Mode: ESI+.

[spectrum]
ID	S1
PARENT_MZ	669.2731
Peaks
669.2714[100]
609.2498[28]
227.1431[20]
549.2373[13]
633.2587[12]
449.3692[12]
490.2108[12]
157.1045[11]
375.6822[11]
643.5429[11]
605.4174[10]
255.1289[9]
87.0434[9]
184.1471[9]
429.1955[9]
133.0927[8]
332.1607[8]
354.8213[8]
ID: Losses from the precursor: C2H4O2 to 609.2498. By mass alone: 87.0434 C4H7O2+. RT 4.8 min.

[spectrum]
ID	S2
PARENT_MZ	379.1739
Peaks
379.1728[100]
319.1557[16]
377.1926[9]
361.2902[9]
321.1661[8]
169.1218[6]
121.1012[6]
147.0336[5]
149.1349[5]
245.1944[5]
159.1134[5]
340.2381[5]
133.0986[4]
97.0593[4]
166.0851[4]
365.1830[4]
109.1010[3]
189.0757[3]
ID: The ion is C18H28NaO7+. A better scan would help confirm this. RT 4.7 min.

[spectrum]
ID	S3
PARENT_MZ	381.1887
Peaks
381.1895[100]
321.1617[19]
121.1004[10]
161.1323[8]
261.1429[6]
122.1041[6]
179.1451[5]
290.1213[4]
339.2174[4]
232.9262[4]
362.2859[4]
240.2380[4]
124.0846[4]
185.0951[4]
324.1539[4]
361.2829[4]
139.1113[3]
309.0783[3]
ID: Tentative composition C18H30NaO7+. A better scan would help confirm this. RT 4.8 min.

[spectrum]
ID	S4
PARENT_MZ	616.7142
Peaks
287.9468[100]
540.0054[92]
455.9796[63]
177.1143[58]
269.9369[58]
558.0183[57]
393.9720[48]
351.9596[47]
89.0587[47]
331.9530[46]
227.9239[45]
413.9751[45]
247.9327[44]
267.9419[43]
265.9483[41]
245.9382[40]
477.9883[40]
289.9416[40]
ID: Likely inorganic or metal-containing ion. A better scan would help confirm this. (p = 0.78). RT 4.7 min.

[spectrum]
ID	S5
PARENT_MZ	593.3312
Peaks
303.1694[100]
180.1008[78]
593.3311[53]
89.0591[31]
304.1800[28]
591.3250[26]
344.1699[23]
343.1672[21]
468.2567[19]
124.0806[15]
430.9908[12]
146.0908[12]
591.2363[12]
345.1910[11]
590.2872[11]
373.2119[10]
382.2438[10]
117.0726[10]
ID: Ion C33H45N4O6+, likely [M+H]+ of C33H44N4O6; structure open. Class: Tetrapyrroles and derivatives. (p = 0.90). RT 4.9 min.
Candidates for C33H44N4O6 [M+H]+, with the chance of each: Urobilinogen, CCC1=C(C)C(Cc2[nH]c(Cc3[nH]c(CC4NC(=O)C(C)=C4CC)c(C)c3CCC(=O)O)c(CCC(=O)O)c2C)NC1=O (0.49); CCC1=C(C)C(Cc2[nH]c(Cc3[nH]c(C=C4NC(=O)C(C)C4CC)c(C)c3CCC(=O)O)c(CCC(=O)O)c2C)NC1=O (0.03); CCC1=C(C)C(Cc2[nH]c(Cc3[nH]c(CC4NC(=O)C(CC)=C4C)c(C)c3CCC(=O)O)c(CCC(=O)O)c2C)NC1=O (0.03); other (0.45)
Annotated peaks: 180.1008 C10H14NO2+; 303.1694 C17H23N2O3+; 304.1800 C20H22N3+; 344.1699 C14H24N4O6+•; 345.1910 C18H25N4O3+; 373.2119 C21H29N2O4+; 382.2438 C20H34N2O5+•

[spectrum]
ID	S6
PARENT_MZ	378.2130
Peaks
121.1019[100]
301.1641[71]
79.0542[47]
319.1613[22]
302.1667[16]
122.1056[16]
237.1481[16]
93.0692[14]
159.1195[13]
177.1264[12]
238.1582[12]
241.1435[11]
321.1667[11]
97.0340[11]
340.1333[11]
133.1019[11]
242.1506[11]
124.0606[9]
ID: The ion is C17H32NO8+. Class: Carboxylic acids and derivatives. A better scan would help confirm this. (p = 0.94). RT 4.8 min.
Annotated peaks: 79.0542 C6H7+; 93.0692 C7H9+; 121.1019 C9H13+; 177.1264 C12H17O+; 237.1481 C14H21O3+; 241.1435 C13H21O4+; 301.1641 C15H25O6+ (loss of C2H7NO2)

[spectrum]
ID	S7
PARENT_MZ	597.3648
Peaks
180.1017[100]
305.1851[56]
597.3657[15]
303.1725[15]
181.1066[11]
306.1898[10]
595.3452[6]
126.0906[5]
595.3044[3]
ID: Likely Stercobilinogen, CCC1C(=O)NC(Cc2[nH]c(Cc3[nH]c(CC4NC(=O)C(C)C4CC)c(C)c3CCC(=O)O)c(CCC(=O)O)c2C)C1C (C33H48N4O6, [M+H]+). Class: Tetrapyrroles and derivatives. (p = 0.70). RT 5.0 min.
Candidates for C33H48N4O6 [M+H]+, with the chance of each: Stercobilinogen, CCC1C(=O)NC(Cc2[nH]c(Cc3[nH]c(CC4NC(=O)C(C)C4CC)c(C)c3CCC(=O)O)c(CCC(=O)O)c2C)C1C (0.70); other (0.30)
Annotated peaks: 126.0906 C7H12NO+; 180.1017 C10H14NO2+; 305.1851 C17H25N2O3+; 597.3657 C33H49N4O6+ (precursor)

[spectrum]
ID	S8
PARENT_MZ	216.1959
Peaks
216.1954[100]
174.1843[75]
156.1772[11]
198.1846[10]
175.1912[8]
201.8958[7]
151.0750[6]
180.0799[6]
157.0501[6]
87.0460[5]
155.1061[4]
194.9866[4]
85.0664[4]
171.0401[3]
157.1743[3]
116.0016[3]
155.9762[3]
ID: Ion C12H26NO2+, likely [M+H]+ of C12H25NO2; structure open. A better scan would help confirm this. (p = 0.92). RT 4.6 min.
Candidates for C12H25NO2 [M+H]+, with the chance of each: CC(=O)NCCCCCCCCCCO (in silico) (0.13); CCCCCCCCN(CCO)C(C)=O (in silico) (0.04); other (0.83)
Annotated peaks: 174.1843 C10H24NO+ (loss of C2H2O); 198.1846 C12H24NO+ (loss of H2O); 216.1954 C12H26NO2+ (precursor)

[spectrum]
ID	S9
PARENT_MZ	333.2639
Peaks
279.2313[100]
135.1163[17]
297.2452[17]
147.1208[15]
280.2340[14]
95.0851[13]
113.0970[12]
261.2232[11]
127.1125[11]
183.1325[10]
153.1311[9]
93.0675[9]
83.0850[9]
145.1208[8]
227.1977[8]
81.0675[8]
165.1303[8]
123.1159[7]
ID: Ion C18H37O5+, likely [M+H]+ of C18H36O5; structure open. A better scan would help confirm this. (p = 0.76). RT 4.9 min.
Annotated peaks: 83.0850 C6H11+; 95.0851 C7H11+; 123.1159 C9H15+; 135.1163 C10H15+; 279.2313 C18H31O2+ (loss of 3 H2O)

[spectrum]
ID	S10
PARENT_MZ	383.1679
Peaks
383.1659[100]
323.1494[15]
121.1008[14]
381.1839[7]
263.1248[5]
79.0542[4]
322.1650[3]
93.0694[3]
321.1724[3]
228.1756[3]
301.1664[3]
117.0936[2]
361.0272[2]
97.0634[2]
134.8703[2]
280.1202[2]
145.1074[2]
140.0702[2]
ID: Tentative composition C17H28NaO8+. RT 4.7 min.

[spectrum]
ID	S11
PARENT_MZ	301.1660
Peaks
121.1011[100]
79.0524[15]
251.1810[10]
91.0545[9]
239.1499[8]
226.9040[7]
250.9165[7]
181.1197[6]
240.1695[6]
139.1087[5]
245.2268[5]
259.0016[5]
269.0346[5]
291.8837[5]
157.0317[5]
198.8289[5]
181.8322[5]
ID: Tentative composition C15H25O6+. A better scan would help confirm this. (p = 0.90). RT 4.7 min.
Annotated peaks: 91.0545 C7H7+; 121.1011 C9H13+

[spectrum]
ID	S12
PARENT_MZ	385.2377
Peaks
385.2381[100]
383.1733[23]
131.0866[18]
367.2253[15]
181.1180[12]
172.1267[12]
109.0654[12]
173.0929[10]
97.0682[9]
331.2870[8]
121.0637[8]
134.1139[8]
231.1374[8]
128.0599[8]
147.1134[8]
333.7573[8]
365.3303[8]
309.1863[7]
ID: Tentative composition C24H33O4+. RT 4.8 min.

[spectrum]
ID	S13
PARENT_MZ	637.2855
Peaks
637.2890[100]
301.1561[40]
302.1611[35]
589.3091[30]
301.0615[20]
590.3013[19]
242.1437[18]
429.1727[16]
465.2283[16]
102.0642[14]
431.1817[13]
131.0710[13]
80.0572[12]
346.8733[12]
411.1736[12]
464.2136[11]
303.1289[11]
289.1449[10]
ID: By mass alone: 131.0710 C6H11O3+. RT 4.8 min.

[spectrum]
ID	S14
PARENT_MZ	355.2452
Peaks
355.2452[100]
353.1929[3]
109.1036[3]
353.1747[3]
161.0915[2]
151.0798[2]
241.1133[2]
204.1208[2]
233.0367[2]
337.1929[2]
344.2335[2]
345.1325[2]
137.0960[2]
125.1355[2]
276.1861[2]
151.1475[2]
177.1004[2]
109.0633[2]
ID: Tentative composition C18H36NaO5+. This ion alone may not settle the call. RT 4.9 min.

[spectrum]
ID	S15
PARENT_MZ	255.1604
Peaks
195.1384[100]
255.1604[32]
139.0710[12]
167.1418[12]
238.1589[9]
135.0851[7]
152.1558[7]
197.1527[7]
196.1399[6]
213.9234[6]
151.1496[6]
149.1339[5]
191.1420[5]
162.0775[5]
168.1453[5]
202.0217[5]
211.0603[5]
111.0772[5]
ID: Ion C14H23O4+, likely [M+H]+ of C14H22O4; structure open. A better scan would help confirm this. (p = 0.74). RT 4.6 min.
Annotated peaks: 167.1418 C11H19O+ (loss of C3H4O3); 191.1420 C13H19O+ (loss of CH2O2 + H2O); 195.1384 C12H19O2+ (loss of C2H4O2); 197.1527 C12H21O2+ (loss of C2H2O2); 255.1604 C14H23O4+ (precursor)

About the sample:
Sample origin: Homo sapiens
Mass spectrometer: maXis impact HD
Sample: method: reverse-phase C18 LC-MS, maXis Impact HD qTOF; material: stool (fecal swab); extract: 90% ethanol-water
Dataset: American Gut Phase 1 - Metabolomics
Keywords: human, stool, fecal, metabolome
